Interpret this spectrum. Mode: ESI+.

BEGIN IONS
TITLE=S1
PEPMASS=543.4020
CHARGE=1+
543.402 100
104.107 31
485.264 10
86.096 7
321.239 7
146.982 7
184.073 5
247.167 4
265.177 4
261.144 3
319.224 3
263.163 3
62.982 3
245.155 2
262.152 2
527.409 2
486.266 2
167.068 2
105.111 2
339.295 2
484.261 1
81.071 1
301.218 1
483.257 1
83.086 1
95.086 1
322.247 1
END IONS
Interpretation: Best ion formula, uncertain: C29H55N2O7+. The call may need more than this one scan. It comes off at 5.9 min.
Fragment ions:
- 81.071 C6H9+
- 83.086 C6H11+
- 86.096 C5H12N+
- 95.086 C7H11+
- 104.107 C5H14NO+
- 184.073 C9H12O4+•
- 247.167 C11H23N2O4+
- 261.144 C11H21N2O5+
- 263.163 C16H23O3+
- 265.177 C11H25N2O5+
- 319.224 C15H31N2O5+
- 321.239 C15H33N2O5+
- 543.402 C29H55N2O7+ (precursor)

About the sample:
Source: Homo sapiens
Instrument: Q Exactive
Preparation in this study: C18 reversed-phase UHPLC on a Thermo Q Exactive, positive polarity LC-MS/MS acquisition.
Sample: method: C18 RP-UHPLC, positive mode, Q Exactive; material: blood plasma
Title: ONR HumanStudy
MassIVE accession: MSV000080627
